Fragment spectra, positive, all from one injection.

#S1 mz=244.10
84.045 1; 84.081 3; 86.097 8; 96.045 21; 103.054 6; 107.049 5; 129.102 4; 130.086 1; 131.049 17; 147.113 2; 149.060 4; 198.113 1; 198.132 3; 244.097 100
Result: Small ions: 107.049 C7H7O+, 96.045 C5H6NO+, 86.097 C5H12N+, 84.081 C5H10N+, 84.045 C4H6NO+. Possible markers: 86.097 (leucine or isoleucine immonium). RT = 2.8 min

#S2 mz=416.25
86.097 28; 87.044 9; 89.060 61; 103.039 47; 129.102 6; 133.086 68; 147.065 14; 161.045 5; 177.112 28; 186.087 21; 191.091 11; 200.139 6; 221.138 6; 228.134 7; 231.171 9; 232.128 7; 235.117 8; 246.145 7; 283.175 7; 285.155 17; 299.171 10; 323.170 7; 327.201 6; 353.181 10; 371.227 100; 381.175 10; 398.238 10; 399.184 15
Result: Small ions: 129.102 C6H13N2O+, 103.039 C4H7O3+, 89.060 C4H9O2+, 87.044 C4H7O2+, 86.097 C5H12N+. Possible markers: 89.060 (polyethylene glycol unit), 86.097 (leucine or isoleucine immonium). RT = 2.8 min

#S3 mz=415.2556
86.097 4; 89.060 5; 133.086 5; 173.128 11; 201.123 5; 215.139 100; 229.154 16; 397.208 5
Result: Small ions: 173.128 C8H17N2O2+, 89.060 C4H9O2+. RT = 2.7 min

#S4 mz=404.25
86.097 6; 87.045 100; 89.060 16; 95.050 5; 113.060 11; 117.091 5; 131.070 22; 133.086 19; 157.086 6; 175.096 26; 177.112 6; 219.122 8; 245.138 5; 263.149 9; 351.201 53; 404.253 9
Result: Small ions: 131.070 C6H11O3+, 113.060 C6H9O2+, 95.050 C6H7O+, 89.060 C4H9O2+, 87.045 C4H7O2+, 86.097 C5H12N+. Possible markers: 89.060 (polyethylene glycol unit). RT = 2.8 min

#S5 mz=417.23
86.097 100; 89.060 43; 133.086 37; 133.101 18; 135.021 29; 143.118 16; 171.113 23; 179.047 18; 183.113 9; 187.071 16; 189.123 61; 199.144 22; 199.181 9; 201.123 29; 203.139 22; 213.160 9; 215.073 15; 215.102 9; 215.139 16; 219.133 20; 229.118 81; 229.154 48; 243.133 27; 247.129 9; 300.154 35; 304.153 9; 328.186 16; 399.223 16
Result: Small ions: 143.118 C7H15N2O+, 89.060 C4H9O2+, 86.097 C5H12N+. Possible markers: 89.060 (polyethylene glycol unit), 86.097 (leucine or isoleucine immonium). RT = 2.6 min

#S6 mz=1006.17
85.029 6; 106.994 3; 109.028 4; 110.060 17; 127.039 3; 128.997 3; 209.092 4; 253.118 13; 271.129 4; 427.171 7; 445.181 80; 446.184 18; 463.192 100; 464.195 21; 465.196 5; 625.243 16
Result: Small ions: 110.060 C6H8NO+, 85.029 C4H5O2+. RT = 2.8 min

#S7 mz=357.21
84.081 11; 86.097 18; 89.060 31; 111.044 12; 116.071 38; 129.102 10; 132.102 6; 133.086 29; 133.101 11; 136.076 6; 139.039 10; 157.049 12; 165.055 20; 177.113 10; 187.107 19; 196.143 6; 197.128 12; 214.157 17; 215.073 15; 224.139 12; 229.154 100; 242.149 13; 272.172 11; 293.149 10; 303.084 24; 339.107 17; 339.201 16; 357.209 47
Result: Small ions: 136.076 C8H10NO+, 132.102 C6H14NO2+, 129.102 C6H13N2O+, 116.071 C5H10NO2+, 111.044 C6H7O2+, 89.060 C4H9O2+, 86.097 C5H12N+, 84.081 C5H10N+. Possible markers: 89.060 (polyethylene glycol unit), 86.097 (leucine or isoleucine immonium). RT = 2.6 min

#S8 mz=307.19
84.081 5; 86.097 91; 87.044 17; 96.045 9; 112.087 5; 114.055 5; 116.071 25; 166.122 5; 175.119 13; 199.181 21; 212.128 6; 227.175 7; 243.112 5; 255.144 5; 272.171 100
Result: Small ions: 116.071 C5H10NO2+, 114.055 C5H8NO2+, 96.045 C5H6NO+, 87.044 C4H7O2+, 86.097 C5H12N+. Possible markers: 86.097 (leucine or isoleucine immonium). RT = 2.8 min

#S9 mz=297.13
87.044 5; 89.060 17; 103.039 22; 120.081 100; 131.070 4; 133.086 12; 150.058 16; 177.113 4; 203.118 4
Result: Small ions: 103.039 C4H7O3+, 89.060 C4H9O2+. Possible markers: 89.060 (polyethylene glycol unit). RT = 2.8 min

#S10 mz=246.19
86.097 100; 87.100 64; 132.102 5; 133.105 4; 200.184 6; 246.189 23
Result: Small ions: 86.097 C5H12N+. Possible markers: 86.097 (leucine or isoleucine immonium). RT = 2.8 min

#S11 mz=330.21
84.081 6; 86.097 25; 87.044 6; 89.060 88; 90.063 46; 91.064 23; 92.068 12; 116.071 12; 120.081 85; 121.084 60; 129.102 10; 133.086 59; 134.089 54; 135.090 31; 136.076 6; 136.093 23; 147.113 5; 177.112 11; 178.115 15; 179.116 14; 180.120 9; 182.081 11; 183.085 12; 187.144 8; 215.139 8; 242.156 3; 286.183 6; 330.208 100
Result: Small ions: 147.113 C6H15N2O2+, 120.081 C8H10N+, 116.071 C5H10NO2+, 89.060 C4H9O2+, 87.044 C4H7O2+, 86.097 C5H12N+, 84.081 C5H10N+. Possible markers: 120.081 (phenylalanine immonium), 89.060 (polyethylene glycol unit), 86.097 (leucine or isoleucine immonium). RT = 2.7 min

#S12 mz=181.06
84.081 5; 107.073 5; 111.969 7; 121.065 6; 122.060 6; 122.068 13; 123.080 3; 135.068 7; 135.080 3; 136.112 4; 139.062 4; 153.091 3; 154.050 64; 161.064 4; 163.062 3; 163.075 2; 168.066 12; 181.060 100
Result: Small ions: 154.050 C7H8NO3+, 122.060 C7H8NO+, 84.081 C5H10N+. RT = 2.6 min

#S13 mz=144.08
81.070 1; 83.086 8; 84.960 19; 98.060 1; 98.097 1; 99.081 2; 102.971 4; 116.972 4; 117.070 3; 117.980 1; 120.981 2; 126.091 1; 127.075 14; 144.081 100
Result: Small ions: 127.075 C7H11O2+, 117.070 C9H9+, 99.081 C6H11O+, 83.086 C6H11+. RT = 2.6 min

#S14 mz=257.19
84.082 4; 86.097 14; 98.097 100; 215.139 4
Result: No confident match or formula. RT = 2.7 min

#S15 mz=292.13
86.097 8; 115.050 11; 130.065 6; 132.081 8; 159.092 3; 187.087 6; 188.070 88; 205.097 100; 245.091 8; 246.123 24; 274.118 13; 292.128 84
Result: Small ions: 132.081 C9H10N+, 130.065 C9H8N+, 115.050 C4H7N2O2+, 86.097 C5H12N+. RT = 2.5 min

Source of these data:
Species: Homo sapiens
Instrument: Q Exactive
Material: feces
Method: Q Exactive
Project: AMG SeedGrant
Accession: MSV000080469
